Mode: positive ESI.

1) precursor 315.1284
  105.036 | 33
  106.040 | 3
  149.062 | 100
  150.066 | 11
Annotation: Tentative formulas, best first: C16H19N4OS+ (94% of fragment height). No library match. It comes off at 501 s.

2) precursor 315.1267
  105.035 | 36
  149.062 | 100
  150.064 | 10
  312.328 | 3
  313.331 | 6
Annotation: Tentative composition C18H19O5+. Some main peaks are unassigned, so the spectrum may be mixed. It comes off at 536 s.

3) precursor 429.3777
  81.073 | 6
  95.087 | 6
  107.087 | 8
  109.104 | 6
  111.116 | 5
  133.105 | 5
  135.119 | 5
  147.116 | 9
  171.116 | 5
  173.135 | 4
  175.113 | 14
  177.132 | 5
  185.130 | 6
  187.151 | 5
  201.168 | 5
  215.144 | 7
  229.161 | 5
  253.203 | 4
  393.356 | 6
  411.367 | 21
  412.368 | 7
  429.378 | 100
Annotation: Losses from the precursor: H2O to 411.367, 2 H2O to 393.356. Likely formula C29H48O2 ([M+H]+, ion C29H49O2+). Likely class: Steroids and steroid derivatives. A better scan would help confirm this. (p = 0.83). It comes off at 566 s.
Possible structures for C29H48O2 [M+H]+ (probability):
CCC(CCC(C)C1CCC2C3C(=O)C=C4CC(O)CCC4(C)C3CCC12C)C(C)C (27%)
CCC(CCC(C)C1CCC2C3C(C=O)=C4CC(O)CCC4(C)C3CCC12C)C(C)C (8%)
Stigmastane-3,6-dione, CCC(CCC(C)C1CCC2C3CC(=O)C4CC(=O)CCC4(C)C3CCC12C)C(C)C (4%)
CCC(CCC(C)C1CCC2C3C(=O)C(=O)C4CCCCC4(C)C3CCC12C)C(C)C (3%)
not listed (58%)

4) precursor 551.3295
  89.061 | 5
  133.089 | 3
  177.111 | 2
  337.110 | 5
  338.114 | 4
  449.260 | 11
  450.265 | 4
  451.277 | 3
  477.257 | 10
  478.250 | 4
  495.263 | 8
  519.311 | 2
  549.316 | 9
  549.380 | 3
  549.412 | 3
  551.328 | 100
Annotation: Losses from the precursor: C4H8 to 495.263. Likely formula C33H43FN2O4 ([M+H]+, ion C33H44FN2O4+). A better scan would help confirm this. (p = 0.71). It comes off at 506 s.
Possible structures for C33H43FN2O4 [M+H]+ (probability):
Cc1nc2c(cc(C3CCC(C)(C)CC3)n2C)c(-c2cc(F)c3c(c2C)CCCO3)c1C(OC(C)(C)C)C(=O)O (27%)
not listed (73%)

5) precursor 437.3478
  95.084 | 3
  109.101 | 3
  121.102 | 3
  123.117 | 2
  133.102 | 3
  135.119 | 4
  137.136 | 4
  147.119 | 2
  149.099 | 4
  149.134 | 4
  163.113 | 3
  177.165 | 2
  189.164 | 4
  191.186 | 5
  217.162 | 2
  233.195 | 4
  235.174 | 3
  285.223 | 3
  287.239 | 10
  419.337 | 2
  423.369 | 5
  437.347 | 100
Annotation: Losses from the precursor: H2O to 419.337. By mass alone: 149.134 C11H17+, 121.102 C9H13+. Formula: undetermined. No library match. It comes off at 535 s.

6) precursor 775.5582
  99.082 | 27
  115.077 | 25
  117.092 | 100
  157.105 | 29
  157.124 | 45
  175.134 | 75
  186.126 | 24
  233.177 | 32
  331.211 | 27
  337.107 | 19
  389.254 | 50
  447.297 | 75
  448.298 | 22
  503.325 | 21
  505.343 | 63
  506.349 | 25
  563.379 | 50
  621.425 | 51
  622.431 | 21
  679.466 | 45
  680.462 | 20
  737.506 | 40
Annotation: Formula: undetermined. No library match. It comes off at 577 s.

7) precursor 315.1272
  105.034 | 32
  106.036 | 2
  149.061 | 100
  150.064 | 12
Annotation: Assigned ions: 149.061 C9H9O2+, 105.034 C7H5O+. Likely Diethylene glycol dibenzoate, O=C(OCCOCCOC(=O)c1ccccc1)c1ccccc1 or a close isomer (C18H18O5, [M+H]+). (p = 0.89). It comes off at 571 s.
Possible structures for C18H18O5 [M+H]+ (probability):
Diethylene glycol dibenzoate, O=C(OCCOCCOC(=O)c1ccccc1)c1ccccc1 (42%)
not listed (58%)

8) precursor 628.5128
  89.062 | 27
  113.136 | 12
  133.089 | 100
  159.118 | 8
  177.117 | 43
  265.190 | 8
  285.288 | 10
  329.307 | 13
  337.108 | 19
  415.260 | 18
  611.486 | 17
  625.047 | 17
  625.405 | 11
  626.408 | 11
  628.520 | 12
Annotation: Losses from the precursor: NH3 to 611.486. By mass alone: 89.062 C4H9O2+. Possible markers: 89.062 (polyethylene glycol unit). Formula: undetermined. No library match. It comes off at 483 s.

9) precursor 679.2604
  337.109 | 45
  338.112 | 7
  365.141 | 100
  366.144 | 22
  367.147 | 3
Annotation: Tentative formulas, best first: C33H43O15+ (92% of fragment height). If right, neutral C33H42O15, [M+H]+. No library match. It comes off at 540 s.

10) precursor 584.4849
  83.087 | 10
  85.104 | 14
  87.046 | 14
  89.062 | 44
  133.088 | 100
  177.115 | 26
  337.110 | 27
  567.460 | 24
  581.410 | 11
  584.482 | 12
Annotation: Losses from the precursor: NH3 to 567.460. By mass alone: 89.062 C4H9O2+, 87.046 C4H7O2+, 83.087 C6H11+. Possible markers: 89.062 (polyethylene glycol unit). Formula: undetermined. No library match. It comes off at 485 s.

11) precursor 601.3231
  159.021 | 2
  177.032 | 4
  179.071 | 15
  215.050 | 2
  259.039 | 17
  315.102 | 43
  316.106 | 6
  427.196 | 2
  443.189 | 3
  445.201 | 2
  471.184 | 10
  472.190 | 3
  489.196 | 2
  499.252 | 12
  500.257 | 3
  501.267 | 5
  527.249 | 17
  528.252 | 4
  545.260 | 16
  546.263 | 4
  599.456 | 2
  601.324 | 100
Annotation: Losses from the precursor: C4H8 to 545.260. Tentative formulas, best first: C30H49O12+ (92% of fragment height). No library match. It comes off at 494 s.

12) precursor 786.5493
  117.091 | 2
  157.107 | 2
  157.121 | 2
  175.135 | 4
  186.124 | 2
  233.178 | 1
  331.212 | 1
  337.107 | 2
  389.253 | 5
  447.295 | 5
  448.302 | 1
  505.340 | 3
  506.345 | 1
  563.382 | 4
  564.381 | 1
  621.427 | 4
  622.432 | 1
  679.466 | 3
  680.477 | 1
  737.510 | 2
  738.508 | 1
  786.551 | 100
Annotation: Tentative composition C44H78NNaO7P+. Another ion of the same compound would help confirm this. (p = 0.71). It comes off at 579 s.

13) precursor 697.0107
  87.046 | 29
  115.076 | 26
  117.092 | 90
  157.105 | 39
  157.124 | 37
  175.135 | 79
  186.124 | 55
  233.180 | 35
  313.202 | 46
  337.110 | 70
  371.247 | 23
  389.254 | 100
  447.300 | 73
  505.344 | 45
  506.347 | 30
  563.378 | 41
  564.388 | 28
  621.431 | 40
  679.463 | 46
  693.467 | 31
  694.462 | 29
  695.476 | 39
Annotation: By mass alone: 157.124 C9H17O2+, 87.046 C4H7O2+. Formula: undetermined. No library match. It comes off at 542 s.

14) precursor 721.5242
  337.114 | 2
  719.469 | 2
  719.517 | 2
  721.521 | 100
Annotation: Tentative composition C40H74NaO9+. Another ion of the same compound would help confirm this. It comes off at 482 s.

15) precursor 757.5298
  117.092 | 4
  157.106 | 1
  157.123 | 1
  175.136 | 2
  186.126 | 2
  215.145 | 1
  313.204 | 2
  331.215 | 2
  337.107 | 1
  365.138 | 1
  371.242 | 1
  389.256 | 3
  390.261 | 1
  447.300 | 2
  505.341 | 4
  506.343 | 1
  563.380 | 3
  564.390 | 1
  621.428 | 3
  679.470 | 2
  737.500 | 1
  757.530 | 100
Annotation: Tentative composition C42H75N2NaO6P+. Another ion of the same compound would help confirm this. (p = 0.83). It comes off at 564 s.

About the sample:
Sample origin: Homo sapiens
Instrument: maXis
Preparation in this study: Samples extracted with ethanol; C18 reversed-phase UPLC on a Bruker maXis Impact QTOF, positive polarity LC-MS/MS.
Clinical group: healthy late preterm infant
Method: C18 RP-UPLC maXis Impact positive mode
Material: oral cavity swab
Keywords: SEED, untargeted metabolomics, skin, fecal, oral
